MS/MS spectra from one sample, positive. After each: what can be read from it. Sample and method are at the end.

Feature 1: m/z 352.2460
strong [50-100%]:
81.0182 [CH5O4+]	194.1156 [C9H17NNaO2+]
medium [15-50%]:
80.9467	165.1118 [C7H17O4+]
weak [0-15%]:
57.0700 [C4H9+]	67.0538 [C5H7+]	79.0211	89.0576	90.9775	94.0270 [C3H5NNaO+]	95.0294	95.0857 [C7H11+]	106.0677	108.0419 [C4H7NNaO+]	122.0543	123.0653 [C4H11O4+]	136.0713	147.0862	150.0901	156.9535	159.0662 [C7H11O4+]	164.1023	184.0741	192.1037	193.1691	195.1185	210.1112 [C9H17NNaO3+]	214.9118	216.9222	217.0859	273.1831	295.2841
Result: C18H35NNaO4+; most likely C18H35NO4 as [M+Na]+. No structure assigned. Retention 1109 s.
Candidates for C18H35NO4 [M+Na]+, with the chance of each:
- CCCCCCCCC1OOC(CCCCCCCC(N)=O)O1 (in silico): 0.19
- other: 0.81

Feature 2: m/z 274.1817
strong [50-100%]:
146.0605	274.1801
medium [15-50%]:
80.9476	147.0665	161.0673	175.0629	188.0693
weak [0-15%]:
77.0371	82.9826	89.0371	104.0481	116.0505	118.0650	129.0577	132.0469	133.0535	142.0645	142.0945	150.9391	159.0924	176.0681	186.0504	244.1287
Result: Composition C17H24NO2+; not identified further. A better scan would help confirm this. Retention 1110 s.

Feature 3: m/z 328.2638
strong [50-100%]:
328.2645 [precursor]
medium [15-50%]:
159.0679 [C10H9NO+•]	172.0756 [C11H10NO+]
weak [0-15%]:
91.0531	98.9829	120.0455	130.0654 [C9H8N+]	131.0717	143.0731	144.0444 [C9H6NO+]	145.0522	146.0596	158.0602 [C10H8NO+]	160.0721	173.0804	184.0760	185.0791	186.0918 [C12H12NO+]	187.0949	200.1071	214.1239	228.1393	242.1562
Result: Tentatively 2-Tridecyl-1H-quinolin-4-one, CCCCCCCCCCCCCc1cc(=O)c2ccccc2[nH]1 or a related isomer (C22H33NO, [M+H]+). Likely class: Quinolines and derivatives. Retention 1110 s.
Candidates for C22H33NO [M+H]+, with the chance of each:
- 2-Tridecyl-1H-quinolin-4-one, CCCCCCCCCCCCCc1cc(=O)c2ccccc2[nH]1: 0.67
- other: 0.33

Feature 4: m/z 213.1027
strong [50-100%]:
169.0762 [C11H9N2+ loss of C2H4O]	170.0820	198.0794 [C12H10N2O+•]	213.1023 [precursor]
medium [15-50%]:
143.0644	199.0823
weak [0-15%]:
73.0634	115.0538 [C9H7+ loss of C4H6N2O]	117.0572 [C8H7N+•]	144.0796	153.0918	155.0585	171.0897	207.1824
Result: C13H13N2O+; most likely C13H12N2O as [M+H]+. No structure assigned. A better scan would help confirm this. Retention 1110 s.
Candidates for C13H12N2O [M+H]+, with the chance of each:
- Harmine, COc1ccc2c(c1)[nH]c1c(C)nccc12: 0.39
- 6-Methoxyharman, COc1ccc2[nH]c3c(C)nccc3c2c1: 0.07
- other: 0.54

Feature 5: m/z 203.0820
strong [50-100%]:
185.0713 [C11H9N2O+ loss of H2O]
medium [15-50%]:
102.0348 [C7H4N+]	203.0814 [precursor]
weak [0-15%]:
65.0370	77.0067	102.0930	117.0605	140.0515	167.0610 [C11H7N2+ loss of 2 H2O]
Result: Likely Vasicinone, O=c1c2ccccc2nc2n1CCC2O (C11H10N2O2, [M+H]+). Likely class: Diazanaphthalenes. A better scan would help confirm this. Retention 1111 s.
Candidates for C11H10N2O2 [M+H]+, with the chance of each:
- Vasicinone, O=c1c2ccccc2nc2n1CCC2O: 0.80
- other: 0.20

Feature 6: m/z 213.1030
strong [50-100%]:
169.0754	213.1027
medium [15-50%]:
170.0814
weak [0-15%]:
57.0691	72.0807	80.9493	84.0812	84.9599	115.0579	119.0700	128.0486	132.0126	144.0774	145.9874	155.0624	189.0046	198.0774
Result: C13H13N2O+; most likely C13H12N2O as [M+H]+. No structure assigned. Retention 1111 s.

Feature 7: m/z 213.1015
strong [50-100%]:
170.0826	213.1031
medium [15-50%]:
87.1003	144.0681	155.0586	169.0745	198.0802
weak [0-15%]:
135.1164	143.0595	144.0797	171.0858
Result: Composition C13H13N2O+; not identified further. A better scan would help confirm this. Retention 1112 s.

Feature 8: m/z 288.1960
strong [50-100%]:
288.1967 [precursor]
medium [15-50%]:
146.0603 [C9H8NO+]	175.0628 [C10H9NO2+•]	188.0715 [C11H10NO2+]
weak [0-15%]:
82.9444	92.0632	93.0549	104.0530	105.0549	112.0060	116.0726	117.0675	119.0406	119.0719	122.1060	129.0580	130.0655 [C9H8N+]	133.0521	144.0816 [C10H10N+]	145.0517	147.0671 [C9H9NO+•]	148.0652	156.9533	157.0847	158.0600 [C10H8NO+]	158.9483	159.0673	160.0747	161.0484	176.0648	184.0774	186.0905 [C12H12NO+]	187.0582	189.0807	201.1080	243.0528
Result: Composition C18H26NO2+; not identified further. A better scan would help confirm this. Retention 1114 s.

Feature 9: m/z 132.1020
strong [50-100%]:
86.0963 [C5H12N+ loss of CH2O2]
medium [15-50%]:
56.0511
weak [0-15%]:
62.9271	69.0701 [C5H9+ loss of CH5NO2]	70.0721	114.0390	121.9670
Result: Tentatively Isoleucine, CCC(C)C(N)C(=O)O or a related isomer (C6H13NO2, [M+H]+). Retention 1114 s.
Candidates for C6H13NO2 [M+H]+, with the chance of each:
- Isoleucine, CCC(C)C(N)C(=O)O: 0.52
- Leucine, CC(C)CC(N)C(=O)O: 0.08
- tert-leucine, CC(C)(C)C(N)C(=O)O: 0.05
- other: 0.35

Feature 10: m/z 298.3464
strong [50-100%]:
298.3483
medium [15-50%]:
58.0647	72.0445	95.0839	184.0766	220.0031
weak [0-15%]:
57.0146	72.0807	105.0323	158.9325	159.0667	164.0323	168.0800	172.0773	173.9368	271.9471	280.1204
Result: Fragments with one fitting formula: 72.0807 C4H10N+, 72.0445 C3H6NO+, 58.0647 C3H8N+. Retention 1114 s.

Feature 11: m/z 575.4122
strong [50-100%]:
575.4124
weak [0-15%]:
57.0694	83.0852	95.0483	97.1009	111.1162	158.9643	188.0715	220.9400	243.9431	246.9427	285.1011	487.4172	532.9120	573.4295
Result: Fragments with one fitting formula: 97.1009 C7H13+, 83.0852 C6H11+, 57.0694 C4H9+. Retention 1117 s.

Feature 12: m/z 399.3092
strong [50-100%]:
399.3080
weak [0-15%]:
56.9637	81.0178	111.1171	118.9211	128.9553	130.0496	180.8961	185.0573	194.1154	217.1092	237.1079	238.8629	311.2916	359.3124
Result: Fragments with one fitting formula: 130.0496 C5H8NO3+, 111.1171 C8H15+. Retention 1118 s.

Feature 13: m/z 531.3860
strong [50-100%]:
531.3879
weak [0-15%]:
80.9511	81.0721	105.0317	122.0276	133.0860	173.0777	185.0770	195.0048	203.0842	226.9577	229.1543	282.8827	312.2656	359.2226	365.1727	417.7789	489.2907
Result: Best ion formula, uncertain: C27H56NaO8+. This ion alone may not settle the call. Retention 1118 s.

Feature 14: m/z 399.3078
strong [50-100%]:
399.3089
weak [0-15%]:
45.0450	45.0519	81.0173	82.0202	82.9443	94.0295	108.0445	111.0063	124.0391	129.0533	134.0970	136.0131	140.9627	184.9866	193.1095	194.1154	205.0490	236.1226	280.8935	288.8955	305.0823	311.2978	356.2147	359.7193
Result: Fragments with one fitting formula: 134.0970 C9H12N+, 124.0391 C6H6NO2+, 108.0445 C6H6NO+. Retention 1118 s.

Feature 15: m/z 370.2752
strong [50-100%]:
370.2740 [precursor]
medium [15-50%]:
158.0596 [C10H8NO+]	159.0688 [C10H9NO+•]	172.0766 [C11H10NO+]	186.0907 [C12H12NO+]
weak [0-15%]:
56.0566	67.0545 [C5H7+]	80.9476	81.0693 [C6H9+]	90.9769	96.9216	104.0505 [C7H6N+]	104.0681	109.0648 [C7H9O+]	116.0470	118.0306	120.0437 [C7H6NO+]	123.1173 [C9H15+]	130.0665	133.0769	144.0439 [C9H6NO+]	145.0837	146.0237	160.0746	162.0534	173.0784	175.0319	175.0716	177.0505	179.0515	183.0673 [C12H9NO+•]	188.0689	198.0915 [C13H12NO+]	249.1771	255.1192	283.1971
Result: Composition C24H36NO2+; not identified further. A better scan would help confirm this. Retention 1120 s.

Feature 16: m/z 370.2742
strong [50-100%]:
370.2744 [precursor]
medium [15-50%]:
158.0584	159.0673 [C10H9NO+•]	186.0919 [C12H12NO+]
weak [0-15%]:
91.0609	96.9914	98.9177	99.0789	103.0550 [C8H7+]	105.0341 [C7H5O+]	116.0505 [C8H6N+]	125.1328 [C9H17+]	130.0655 [C9H8N+]	132.1208	142.0050	144.0438 [C9H6NO+]	160.0710	162.0541 [C9H8NO2+]	171.0663	172.0769	175.0632 [C10H9NO2+•]	200.1060	200.1172	242.1526	252.9744	256.1693 [C17H22NO+]	296.2021 [C20H26NO+ loss of C4H10O]	311.1256	312.1306	352.2634 [C24H34NO+ loss of H2O]	353.2678
Result: Composition C24H36NO2+; not identified further. A better scan would help confirm this. Retention 1120 s.

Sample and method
Organism or sample type: Pseudomonas aeruginosa
Instrument: timsTOF Pro
Material: bacterial cell pellet
Medium: LB medium
Extract: methanol
Strain: isolate F2030
Time: grown to OD600 about 2
Method: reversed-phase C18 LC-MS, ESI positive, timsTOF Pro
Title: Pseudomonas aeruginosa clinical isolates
Tags: Pseudomonas aeruginosa
Accession: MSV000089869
